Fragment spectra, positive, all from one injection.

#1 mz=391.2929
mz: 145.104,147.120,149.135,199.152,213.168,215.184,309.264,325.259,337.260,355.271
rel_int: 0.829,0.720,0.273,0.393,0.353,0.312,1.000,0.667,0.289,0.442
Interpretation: Losses from the precursor: 2 H2O to 355.271, 3 H2O to 337.260. Elutes at 483 s.

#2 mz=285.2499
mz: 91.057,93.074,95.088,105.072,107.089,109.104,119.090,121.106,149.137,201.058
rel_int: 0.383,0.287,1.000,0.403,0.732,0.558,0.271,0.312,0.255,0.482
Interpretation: No confident match or formula. Elutes at 482 s.

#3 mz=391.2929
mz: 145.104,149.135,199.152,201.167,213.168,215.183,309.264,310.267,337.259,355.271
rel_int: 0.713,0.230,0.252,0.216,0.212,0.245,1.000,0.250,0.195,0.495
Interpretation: Losses from the precursor: 2 H2O to 355.271, 3 H2O to 337.259. Elutes at 470 s.

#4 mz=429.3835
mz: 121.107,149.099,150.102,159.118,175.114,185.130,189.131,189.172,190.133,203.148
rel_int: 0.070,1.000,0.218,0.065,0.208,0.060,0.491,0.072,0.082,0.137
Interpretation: Ranked ion formulas (unconfirmed): C25H53N2OS+ 0.11. Elutes at 553 s.

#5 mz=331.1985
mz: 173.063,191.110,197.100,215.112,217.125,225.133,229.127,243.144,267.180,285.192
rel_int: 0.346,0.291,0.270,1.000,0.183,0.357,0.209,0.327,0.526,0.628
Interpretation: Losses from the precursor: CH2O2 to 285.192. Ion formula probably C14H27N4O5+. This spectrum alone may not be enough to confirm it. Elutes at 517 s.

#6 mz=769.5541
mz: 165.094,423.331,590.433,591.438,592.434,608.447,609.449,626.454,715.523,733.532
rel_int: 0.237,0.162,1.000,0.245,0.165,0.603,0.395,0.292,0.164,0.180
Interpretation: Losses from the precursor: 2 H2O to 733.532, 3 H2O to 715.523. Elutes at 535 s.

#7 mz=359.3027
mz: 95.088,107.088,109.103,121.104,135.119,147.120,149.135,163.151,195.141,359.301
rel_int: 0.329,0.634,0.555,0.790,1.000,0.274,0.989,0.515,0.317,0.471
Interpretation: Unassigned. Elutes at 599 s.

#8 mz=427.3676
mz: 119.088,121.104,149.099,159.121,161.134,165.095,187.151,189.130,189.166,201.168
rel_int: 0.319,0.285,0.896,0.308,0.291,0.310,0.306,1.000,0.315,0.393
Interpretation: Not annotated. Elutes at 565 s.

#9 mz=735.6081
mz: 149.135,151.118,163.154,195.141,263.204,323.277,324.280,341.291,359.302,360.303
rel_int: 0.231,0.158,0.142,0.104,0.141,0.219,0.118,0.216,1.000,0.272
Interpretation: By mass alone: 163.154 C6H19N4O+. Elutes at 600 s.

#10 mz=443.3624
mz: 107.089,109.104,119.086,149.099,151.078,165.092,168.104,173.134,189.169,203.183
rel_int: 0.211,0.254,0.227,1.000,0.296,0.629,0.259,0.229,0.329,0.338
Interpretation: By mass alone: 119.086 C9H11+. Elutes at 540 s.

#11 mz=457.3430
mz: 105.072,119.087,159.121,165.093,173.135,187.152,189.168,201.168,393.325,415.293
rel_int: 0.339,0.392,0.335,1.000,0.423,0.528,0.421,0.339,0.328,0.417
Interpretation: Losses from the precursor: C3H6 to 415.293, CH2O2 + H2O to 393.325. Elutes at 525 s.

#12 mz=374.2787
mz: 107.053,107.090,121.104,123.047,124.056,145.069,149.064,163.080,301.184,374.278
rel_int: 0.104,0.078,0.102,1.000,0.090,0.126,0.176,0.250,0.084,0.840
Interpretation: Unassigned. Elutes at 556 s.

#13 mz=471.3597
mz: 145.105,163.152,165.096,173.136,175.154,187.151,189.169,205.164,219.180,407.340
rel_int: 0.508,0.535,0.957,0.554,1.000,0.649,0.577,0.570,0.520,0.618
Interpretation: Ranked ion formulas (unconfirmed): C26H51N2O3S+ 0.20. Elutes at 567 s.

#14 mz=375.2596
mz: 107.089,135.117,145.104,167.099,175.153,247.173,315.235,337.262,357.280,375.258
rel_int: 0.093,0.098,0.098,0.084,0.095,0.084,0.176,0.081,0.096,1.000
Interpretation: By mass alone: 135.117 C10H15+. Elutes at 538 s.

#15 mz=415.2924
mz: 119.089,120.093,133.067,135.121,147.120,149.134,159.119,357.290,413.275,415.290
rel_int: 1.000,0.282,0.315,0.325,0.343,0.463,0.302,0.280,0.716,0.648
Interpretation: By mass alone: 149.134 C11H17+. Elutes at 516 s.

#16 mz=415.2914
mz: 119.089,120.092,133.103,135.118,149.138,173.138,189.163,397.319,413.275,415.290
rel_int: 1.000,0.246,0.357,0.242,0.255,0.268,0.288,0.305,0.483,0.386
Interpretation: By mass alone: 149.138 C5H17N4O+, 135.118 C10H15+. Elutes at 526 s.

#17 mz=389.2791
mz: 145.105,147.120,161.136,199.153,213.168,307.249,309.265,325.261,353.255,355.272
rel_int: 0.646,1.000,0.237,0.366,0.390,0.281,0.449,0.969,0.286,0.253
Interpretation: Losses from the precursor: 2 H2O to 353.255, CH2O2 + H2O to 325.261. Elutes at 481 s.

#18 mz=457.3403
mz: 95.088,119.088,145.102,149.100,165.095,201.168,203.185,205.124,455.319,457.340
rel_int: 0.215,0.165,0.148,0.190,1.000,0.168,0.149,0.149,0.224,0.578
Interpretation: Unassigned. Elutes at 572 s.

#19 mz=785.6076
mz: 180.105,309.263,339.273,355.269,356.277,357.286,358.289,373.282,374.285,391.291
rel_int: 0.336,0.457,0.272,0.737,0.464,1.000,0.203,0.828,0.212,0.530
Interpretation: No confident match or formula. Elutes at 469 s.

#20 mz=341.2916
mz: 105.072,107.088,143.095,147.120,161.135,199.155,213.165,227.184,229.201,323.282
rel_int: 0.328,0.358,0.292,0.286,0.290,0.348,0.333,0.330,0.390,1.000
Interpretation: Losses from the precursor: H2O to 323.282. Elutes at 586 s.

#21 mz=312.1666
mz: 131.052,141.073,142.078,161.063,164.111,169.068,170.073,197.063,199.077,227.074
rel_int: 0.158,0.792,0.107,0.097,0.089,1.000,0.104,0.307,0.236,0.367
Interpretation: Fragments: 227.074 C11H15O3S+, 197.063 C10H13O2S+, 169.068 C9H13OS+, 141.073 C8H13S+. Ion formula probably C16H26NO3S+. Elutes at 513 s.

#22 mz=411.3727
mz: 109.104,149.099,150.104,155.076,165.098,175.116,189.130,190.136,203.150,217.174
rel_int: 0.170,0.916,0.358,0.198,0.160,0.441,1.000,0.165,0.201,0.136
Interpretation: Unassigned. Elutes at 548 s.

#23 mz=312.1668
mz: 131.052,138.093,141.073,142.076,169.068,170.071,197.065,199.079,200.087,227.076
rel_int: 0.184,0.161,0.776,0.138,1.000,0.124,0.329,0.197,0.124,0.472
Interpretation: Ion formula probably C16H26NO3S+. Elutes at 515 s.

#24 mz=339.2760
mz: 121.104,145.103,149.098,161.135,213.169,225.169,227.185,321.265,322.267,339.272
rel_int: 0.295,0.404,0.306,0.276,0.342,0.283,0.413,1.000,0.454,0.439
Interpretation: Losses from the precursor: H2O to 321.265. Elutes at 503 s.

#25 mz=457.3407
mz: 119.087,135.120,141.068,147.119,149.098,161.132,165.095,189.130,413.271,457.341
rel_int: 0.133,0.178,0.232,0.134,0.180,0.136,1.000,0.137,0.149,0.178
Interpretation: Not annotated. Elutes at 485 s.

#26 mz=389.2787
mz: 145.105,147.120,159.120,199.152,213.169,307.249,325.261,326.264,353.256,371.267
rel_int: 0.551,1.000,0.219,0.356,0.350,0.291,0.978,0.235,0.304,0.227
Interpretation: Losses from the precursor: H2O to 371.267, 2 H2O to 353.256, CH2O2 + H2O to 325.261. Elutes at 479 s.

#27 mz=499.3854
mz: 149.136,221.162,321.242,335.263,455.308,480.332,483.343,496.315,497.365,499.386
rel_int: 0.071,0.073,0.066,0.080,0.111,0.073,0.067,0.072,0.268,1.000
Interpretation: Ion formula probably C24H56N2O6P+. Another ion of the same compound would help confirm this. Elutes at 571 s.

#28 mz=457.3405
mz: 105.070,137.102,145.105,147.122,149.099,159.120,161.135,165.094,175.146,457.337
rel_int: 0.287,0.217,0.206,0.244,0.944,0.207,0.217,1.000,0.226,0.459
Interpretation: Not annotated. Elutes at 592 s.

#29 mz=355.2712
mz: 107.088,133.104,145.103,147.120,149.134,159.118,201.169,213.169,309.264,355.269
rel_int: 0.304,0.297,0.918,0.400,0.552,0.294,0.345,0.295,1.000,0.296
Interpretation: Losses from the precursor: CH2O2 to 309.264. By mass alone: 149.134 C11H17+. Elutes at 472 s.

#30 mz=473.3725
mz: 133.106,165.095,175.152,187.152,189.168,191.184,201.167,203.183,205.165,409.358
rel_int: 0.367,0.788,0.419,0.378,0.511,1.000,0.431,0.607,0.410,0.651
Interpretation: Losses from the precursor: CH2O2 + H2O to 409.358. Elutes at 533 s.

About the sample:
Organism or sample type: Homo sapiens
Mass spectrometer: maXis
Study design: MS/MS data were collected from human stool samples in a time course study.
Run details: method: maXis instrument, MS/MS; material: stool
Title: Human Stool Study from Human Stool
Keywords: Human, Time Course, Stool
